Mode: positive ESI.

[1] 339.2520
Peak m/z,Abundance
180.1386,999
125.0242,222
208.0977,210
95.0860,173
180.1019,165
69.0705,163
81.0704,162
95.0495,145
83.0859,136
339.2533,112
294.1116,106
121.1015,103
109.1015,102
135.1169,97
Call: Best ion formula, uncertain: C20H35O4+. Another ion of the same compound would help confirm this. RT = 11.5 min

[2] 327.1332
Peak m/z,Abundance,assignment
168.1026,999,C9H14NO2+ (loss of C9H5NO2)
281.1299,487,C17H17N2O2+ (loss of CH2O2)
196.0976,359,C10H14NO3+ (loss of C8H5NO)
210.0923,348,C14H12NO+ (loss of C4H7NO3)
178.0870,229,C10H12NO2+ (loss of C8H7NO2)
253.1342,182,C16H17N2O+ (loss of C2H2O3)
182.0965,131,C13H12N+ (loss of C5H7NO4)
327.1304,129,
162.0555,128,C9H8NO2+ (loss of C9H11NO2)
100.0399,122,C4H6NO2+
86.0970,105,C5H12N+
281.1869,92,
134.0604,90,C8H8NO+ (loss of C10H11NO3)
273.1281,87,
Call: Best ion formula, uncertain: C18H19N2O4+. A better scan would help confirm this. (p = 0.79). RT = 11.5 min

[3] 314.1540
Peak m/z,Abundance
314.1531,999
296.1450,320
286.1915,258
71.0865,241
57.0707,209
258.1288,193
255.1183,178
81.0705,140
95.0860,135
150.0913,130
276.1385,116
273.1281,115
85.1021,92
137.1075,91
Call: Neutral losses: H2O to 296.1450. By mass alone: 137.1075 C8H13N2+, 95.0860 C7H11+, 85.1021 C6H13+, 81.0705 C6H9+, 57.0707 C4H9+. RT = 11.5 min

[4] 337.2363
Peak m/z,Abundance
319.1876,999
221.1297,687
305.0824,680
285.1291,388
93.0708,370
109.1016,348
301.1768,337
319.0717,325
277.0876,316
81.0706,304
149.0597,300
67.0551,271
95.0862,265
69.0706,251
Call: By mass alone: 109.1016 C8H13+, 95.0862 C7H11+, 93.0708 C7H9+, 81.0706 C6H9+, 69.0706 C5H9+, 67.0551 C5H7+. RT = 11.5 min

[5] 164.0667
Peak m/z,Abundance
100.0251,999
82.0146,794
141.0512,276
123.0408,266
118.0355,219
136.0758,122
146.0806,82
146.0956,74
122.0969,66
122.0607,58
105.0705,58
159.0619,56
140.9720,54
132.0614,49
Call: By mass alone: 105.0705 C8H9+. RT = 11.6 min

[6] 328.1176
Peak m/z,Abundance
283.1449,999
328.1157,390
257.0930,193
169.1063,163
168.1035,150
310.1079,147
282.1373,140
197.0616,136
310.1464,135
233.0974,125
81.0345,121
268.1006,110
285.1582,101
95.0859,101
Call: Neutral losses: H2O to 310.1079. By mass alone: 95.0859 C7H11+. RT = 11.6 min

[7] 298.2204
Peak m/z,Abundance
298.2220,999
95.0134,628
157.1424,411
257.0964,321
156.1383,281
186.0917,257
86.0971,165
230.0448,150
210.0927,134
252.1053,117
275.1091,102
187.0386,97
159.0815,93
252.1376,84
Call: By mass alone: 95.0134 C5H3O2+, 86.0971 C5H12N+. RT = 11.6 min

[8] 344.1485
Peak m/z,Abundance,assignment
228.1026,999,C14H14NO2+ (loss of C5H8O3)
344.1523,632,C19H22NO5+ precursor
182.0971,423,C13H12N+ (loss of C6H10O5)
298.1465,341,
210.0922,287,C14H12NO+ (loss of C5H10O4)
178.0871,260,C10H12NO2+ (loss of C9H10O3)
136.0760,202,C8H10NO+
326.1401,194,C19H20NO4+ (loss of H2O)
298.1102,193,
252.1379,172,
197.0597,140,C13H9O2+ (loss of C6H13NO3)
302.2120,131,
169.0654,125,C12H9O+ (loss of C7H13NO4)
284.1126,124,
Call: Best ion formula, uncertain: C19H22NO5+. A better scan would help confirm this. (p = 0.84). RT = 11.5 min

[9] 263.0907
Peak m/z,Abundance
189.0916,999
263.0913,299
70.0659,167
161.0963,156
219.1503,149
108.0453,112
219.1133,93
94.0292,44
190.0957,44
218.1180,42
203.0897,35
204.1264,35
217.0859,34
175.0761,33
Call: Neutral losses: C2H2O3 to 189.0916. By mass alone: 108.0453 C6H6NO+, 70.0659 C4H8N+. RT = 11.5 min

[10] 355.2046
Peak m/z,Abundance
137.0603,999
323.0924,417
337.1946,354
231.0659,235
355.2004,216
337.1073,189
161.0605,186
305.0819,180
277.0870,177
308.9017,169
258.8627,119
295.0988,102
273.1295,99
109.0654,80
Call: Neutral losses: H2O to 337.1946. By mass alone: 109.0654 C7H9O+. RT = 11.6 min

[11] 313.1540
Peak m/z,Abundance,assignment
313.1546,999,C18H21N2O3+ precursor
57.0708,712,C4H9+
71.0864,639,C5H11+
95.0861,468,C7H11+
85.1019,328,C6H13+
81.0707,290,C6H9+
109.1016,286,C8H13+
95.0499,278,C6H7O+
83.0863,238,C6H11+
69.0705,228,C5H9+
57.0344,221,C3H5O+
197.0604,209,C13H9O2+ (loss of C5H12N2O)
219.1131,167,C12H15N2O2+ (loss of C6H6O)
169.0649,165,C12H9O+ (loss of C6H12N2O2)
Call: Best ion formula, uncertain: C18H21N2O3+. (p = 0.53). RT = 11.6 min

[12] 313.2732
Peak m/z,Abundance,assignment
313.2746,999,C19H37O3+ precursor
57.0707,827,C4H9+
71.0863,765,C5H11+
95.0862,509,C7H11+
85.1019,474,C6H13+
81.0707,438,C6H9+
109.1020,399,C8H13+
83.0863,391,C6H11+
197.0603,360,
97.1019,256,C7H13+
69.0706,254,C5H9+
57.0342,246,C3H5O+
277.2172,232,
67.0550,232,C5H7+
Call: Probably MG 16:0, C19H38O4, as [M+H-H2O]+. (p = 0.78). RT = 11.6 min

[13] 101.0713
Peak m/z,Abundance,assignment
60.0452,999,C2H6NO+ (loss of C2H3N)
59.0612,185,C2H7N2+ (loss of C2H2O)
56.9657,111,
61.0292,65,
70.0134,48,
85.0288,29,
79.0184,28,
55.0549,20,
101.0719,18,C4H9N2O+ precursor
61.0079,18,
56.0503,15,
Call: Best ion formula, uncertain: C4H9N2O+. (p = 0.88). RT = 11.6 min

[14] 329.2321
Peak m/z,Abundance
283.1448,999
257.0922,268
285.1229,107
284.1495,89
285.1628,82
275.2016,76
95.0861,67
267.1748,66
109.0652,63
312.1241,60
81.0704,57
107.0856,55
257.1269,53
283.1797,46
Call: Best ion formula, uncertain: C18H33O5+. A better scan would help confirm this. RT = 11.6 min

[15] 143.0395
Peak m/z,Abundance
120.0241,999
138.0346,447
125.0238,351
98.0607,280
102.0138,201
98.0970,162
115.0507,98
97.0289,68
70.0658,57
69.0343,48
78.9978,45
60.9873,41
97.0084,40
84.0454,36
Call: By mass alone: 98.0607 C5H8NO+, 70.0658 C4H8N+. RT = 11.6 min

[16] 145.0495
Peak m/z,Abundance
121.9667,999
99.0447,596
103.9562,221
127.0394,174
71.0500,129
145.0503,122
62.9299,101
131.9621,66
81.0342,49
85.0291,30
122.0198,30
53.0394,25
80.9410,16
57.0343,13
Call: Composition C6H9O4+; not identified further. Some main peaks are unassigned, so the spectrum may be mixed. RT = 11.6 min

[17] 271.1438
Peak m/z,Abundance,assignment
271.1455,999,C16H19N2O2+ precursor
105.0342,739,C7H5O+ (loss of C9H14N2O)
106.0375,485,
229.1350,416,C14H17N2O+ (loss of C2H2O)
243.1494,346,C15H19N2O+ (loss of CO)
151.0872,307,C8H11N2O+ (loss of C8H8O)
193.0981,307,C10H13N2O2+ (loss of C6H6)
226.1243,181,C15H16NO+ (loss of CH3NO)
121.0849,172,
120.0813,164,C8H10N+ (loss of C8H9NO2)
253.1200,147,
175.0876,125,C10H11N2O+ (loss of C6H8O)
211.1089,120,
254.0802,111,
Call: Best ion formula, uncertain: C16H19N2O2+. (p = 0.56). RT = 11.6 min

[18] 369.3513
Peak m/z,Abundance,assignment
369.3521,999,C27H45+ precursor
351.1848,815,
229.0756,785,
333.1747,771,
269.1066,726,
147.1174,544,C11H15+
161.1332,443,C12H17+
109.1019,344,C8H13+
95.0862,339,C7H11+
135.1174,323,C10H15+
251.0962,266,
81.0707,238,C6H9+
175.1481,230,C13H19+ (loss of C14H26)
149.1329,225,C11H17+
Call: Composition C27H45+; not identified further. Likely class: Steroids and steroid derivatives. (p = 0.99). RT = 11.6 min

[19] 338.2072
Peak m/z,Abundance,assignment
338.2074,999,C17H28N3O4+ precursor
221.1291,445,C12H17N2O2+ (loss of C5H11NO2)
193.1343,127,C11H17N2O+ (loss of C6H11NO3)
180.1395,109,C11H18NO+ (loss of C6H10N2O3)
180.1028,70,C10H14NO2+ (loss of C7H14N2O2)
208.0980,50,C11H14NO3+ (loss of C6H14N2O)
95.0861,42,C7H11+
221.1671,40,
296.1289,39,
81.0703,37,C6H9+
292.1349,31,
320.1881,28,
95.0495,28,C6H7O+
67.0549,28,C5H7+
Call: Best ion formula, uncertain: C17H28N3O4+. (p = 0.58). RT = 11.6 min

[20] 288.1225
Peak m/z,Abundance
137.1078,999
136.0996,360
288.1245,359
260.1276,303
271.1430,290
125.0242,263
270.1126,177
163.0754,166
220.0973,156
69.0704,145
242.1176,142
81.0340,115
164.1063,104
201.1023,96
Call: Composition C16H18NO4+; not identified further. A better scan would help confirm this. RT = 11.6 min

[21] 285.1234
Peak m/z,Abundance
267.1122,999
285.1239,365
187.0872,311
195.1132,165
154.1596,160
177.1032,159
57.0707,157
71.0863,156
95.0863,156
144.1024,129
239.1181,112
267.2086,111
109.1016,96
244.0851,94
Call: Best ion formula, uncertain: C16H17N2O3+. RT = 11.5 min

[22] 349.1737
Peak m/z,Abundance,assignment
236.0898,999,C10H15NNaO4+ (loss of C6H11NO)
267.0682,829,
83.0864,749,C6H11+
120.0811,613,C8H10N+
155.1072,565,C9H15O2+ (loss of C7H11N2NaO3)
254.0823,531,
196.1426,490,
156.1105,432,
173.1179,430,C9H17O3+ (loss of C7H9N2NaO2)
285.0795,408,
81.0707,402,C6H9+
67.0550,345,C5H7+
174.1211,338,
109.1016,338,C8H13+
Call: Best ion formula, uncertain: C16H26N2NaO5+. Another ion of the same compound would help confirm this. (p = 0.69). RT = 11.6 min

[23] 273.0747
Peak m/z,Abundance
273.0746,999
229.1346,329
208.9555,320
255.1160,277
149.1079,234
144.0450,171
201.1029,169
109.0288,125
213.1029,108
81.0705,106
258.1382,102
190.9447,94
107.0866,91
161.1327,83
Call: Best ion formula, uncertain: C15H13O5+. A better scan would help confirm this. RT = 11.5 min

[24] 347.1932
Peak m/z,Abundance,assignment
347.1942,999,C17H28N2NaO4+ precursor
234.1109,347,C11H17NNaO3+ (loss of C6H11NO)
155.1067,197,C9H15O2+ (loss of C8H13N2NaO2)
248.1267,181,C12H19NNaO3+ (loss of C5H9NO)
173.1179,153,C9H17O3+ (loss of C8H11N2NaO)
277.2179,123,
195.1387,103,C12H19O2+ (loss of C5H9N2NaO2)
109.1017,91,C8H13+
149.1330,78,C11H17+ (loss of C6H11N2NaO4)
125.0969,76,C8H13O+
135.0921,71,C8H11N2+
166.1238,70,C10H16NO+ (loss of C7H12NNaO3)
217.1351,67,C13H17N2O+ (loss of C4H11NaO3)
287.1037,66,
Call: Best ion formula, uncertain: C17H28N2NaO4+. (p = 0.56). RT = 11.5 min

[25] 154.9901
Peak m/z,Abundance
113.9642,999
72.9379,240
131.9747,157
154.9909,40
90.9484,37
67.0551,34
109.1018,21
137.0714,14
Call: Likely inorganic or metal-containing ion. (p = 0.80). RT = 11.6 min

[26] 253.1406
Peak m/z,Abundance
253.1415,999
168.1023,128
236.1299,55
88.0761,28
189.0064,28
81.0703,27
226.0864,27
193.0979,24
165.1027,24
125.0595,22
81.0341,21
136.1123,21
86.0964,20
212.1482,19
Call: By mass alone: 88.0761 C4H10NO+, 86.0964 C5H12N+, 81.0703 C6H9+. RT = 11.6 min

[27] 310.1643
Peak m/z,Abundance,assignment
194.1182,999,C11H16NO2+ (loss of C5H8O3)
269.0988,441,
264.1597,372,C15H22NO3+ (loss of CH2O2)
136.0762,310,C8H10NO+ (loss of C8H14O4)
178.0867,285,C10H12NO2+ (loss of C6H12O3)
152.1076,246,C9H14NO+ (loss of C7H10O4)
287.1112,223,
138.0554,174,C7H8NO2+ (loss of C9H16O3)
231.0820,166,
176.1074,150,C11H14NO+ (loss of C5H10O4)
86.0970,138,C5H12N+
148.1125,137,C10H14N+ (loss of C6H10O5)
247.0473,135,
218.1541,125,C14H20NO+ (loss of C2H4O4)
Call: Best ion formula, uncertain: C16H24NO5+. (p = 0.84). RT = 11.5 min

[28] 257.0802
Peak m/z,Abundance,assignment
197.0601,999,C13H9O2+ (loss of C2H4O2)
240.0663,319,
211.0762,307,C14H11O2+ (loss of CH2O2)
229.0611,132,
183.0808,120,C13H11O+ (loss of C2H2O3)
229.1338,115,
95.0861,114,
81.0343,107,C5H5O+ (loss of C10H8O3)
211.1509,102,
154.1600,101,
239.0278,100,
215.1195,89,
229.0853,87,
70.0661,80,
Call: Best ion formula, uncertain: C15H13O4+. (p = 0.58). RT = 11.5 min

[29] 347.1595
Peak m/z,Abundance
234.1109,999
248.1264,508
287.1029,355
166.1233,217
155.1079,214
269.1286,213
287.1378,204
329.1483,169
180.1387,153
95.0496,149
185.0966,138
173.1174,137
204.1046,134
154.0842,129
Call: By mass alone: 166.1233 C10H16NO+, 155.1079 C9H15O2+, 95.0496 C6H7O+. RT = 11.6 min

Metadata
Source given for the study: cereal vinegar sediment (food)
MS platform: Q Exactive HF-X
Preparation in this study: 100 mg sediment extracted with 80% methanol containing 2-chlorophenylalanine, bead grinding, ultrasonication, centrifugation, 0.22 um filtration. Vanquish UHPLC, HSS T3 column, Q Exactive HF-X, positive mode, DDA HCD.
Study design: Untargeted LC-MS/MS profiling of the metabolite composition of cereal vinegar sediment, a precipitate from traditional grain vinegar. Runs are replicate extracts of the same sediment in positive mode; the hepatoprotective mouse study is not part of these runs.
Run details: material: cereal vinegar sediment; extract: 80% methanol; method: positive mode, HSS T3, Q Exactive HF-X
Study: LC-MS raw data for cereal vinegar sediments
